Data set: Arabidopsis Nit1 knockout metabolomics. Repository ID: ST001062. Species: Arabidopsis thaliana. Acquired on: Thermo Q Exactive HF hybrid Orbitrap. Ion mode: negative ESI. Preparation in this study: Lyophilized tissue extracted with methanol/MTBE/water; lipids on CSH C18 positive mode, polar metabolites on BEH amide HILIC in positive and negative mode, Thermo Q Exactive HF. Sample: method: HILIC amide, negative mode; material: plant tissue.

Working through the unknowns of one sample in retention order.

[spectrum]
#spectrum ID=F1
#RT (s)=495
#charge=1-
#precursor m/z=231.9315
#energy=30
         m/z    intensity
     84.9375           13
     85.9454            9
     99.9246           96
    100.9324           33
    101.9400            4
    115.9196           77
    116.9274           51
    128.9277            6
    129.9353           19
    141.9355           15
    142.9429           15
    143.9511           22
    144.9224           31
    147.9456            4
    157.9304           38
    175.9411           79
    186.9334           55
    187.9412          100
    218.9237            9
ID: Reads as inorganic or metal-containing ion. Confidence 0.80.

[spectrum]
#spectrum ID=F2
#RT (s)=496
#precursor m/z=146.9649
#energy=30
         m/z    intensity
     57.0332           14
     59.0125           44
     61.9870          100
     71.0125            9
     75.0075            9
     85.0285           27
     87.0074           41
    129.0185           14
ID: No formula scored well. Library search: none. The spectrum may be mixed.

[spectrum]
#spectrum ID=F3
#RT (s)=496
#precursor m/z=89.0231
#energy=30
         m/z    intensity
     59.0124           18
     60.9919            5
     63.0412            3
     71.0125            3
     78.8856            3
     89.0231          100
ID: Precursor loses H2O to 71.0125, C2H4 to 60.9919, CH2O to 59.0124. Fragments with one fitting formula: 71.0125 C3H3O2-, 59.0124 C2H3O2-. No formula scored well. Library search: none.

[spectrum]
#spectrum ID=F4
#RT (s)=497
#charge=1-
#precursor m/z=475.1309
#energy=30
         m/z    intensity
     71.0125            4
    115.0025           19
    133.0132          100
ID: Ion formula probably C16H27O16-. Confidence 0.51.
Annotated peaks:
- m/z 71.0125 C3H3O2-
- m/z 115.0025 C4H3O4-
- m/z 133.0132 C4H5O5-

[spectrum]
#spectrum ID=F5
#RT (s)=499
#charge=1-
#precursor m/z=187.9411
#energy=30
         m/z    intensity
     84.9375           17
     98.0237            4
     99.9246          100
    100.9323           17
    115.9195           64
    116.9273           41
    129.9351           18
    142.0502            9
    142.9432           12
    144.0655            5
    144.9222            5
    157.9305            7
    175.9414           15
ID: Reads as inorganic or metal-containing ion. Confidence 0.80.

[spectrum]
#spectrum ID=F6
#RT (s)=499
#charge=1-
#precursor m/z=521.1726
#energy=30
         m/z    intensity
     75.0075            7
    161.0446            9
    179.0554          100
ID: Ion formula probably C18H33O17-. Confidence 0.67.
Annotated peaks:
- m/z 75.0075 C2H3O3-
- m/z 161.0446 C6H9O5-
- m/z 179.0554 C6H11O6-

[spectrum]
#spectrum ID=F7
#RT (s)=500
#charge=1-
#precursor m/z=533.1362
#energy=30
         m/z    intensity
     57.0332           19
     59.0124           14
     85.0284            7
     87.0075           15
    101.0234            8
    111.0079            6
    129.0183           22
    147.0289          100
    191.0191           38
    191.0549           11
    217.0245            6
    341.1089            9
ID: C18H29O18-; most likely C18H30O18 as [M-H]-. No structure assigned. Confidence 0.86.
Annotated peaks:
- m/z 57.0332 C3H5O-
- m/z 59.0124 C2H3O2-
- m/z 85.0284 C4H5O2-
- m/z 87.0075 C3H3O3-
- m/z 101.0234 C4H5O3-
- m/z 111.0079 C5H3O3-
- m/z 129.0183 C5H5O4-
- m/z 147.0289 C5H7O5-
- m/z 191.0191 C6H7O7-
- m/z 191.0549 C7H11O6-

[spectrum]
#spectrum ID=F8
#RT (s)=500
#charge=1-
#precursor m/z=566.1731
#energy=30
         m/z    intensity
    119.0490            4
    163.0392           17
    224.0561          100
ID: No formula scored well. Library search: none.
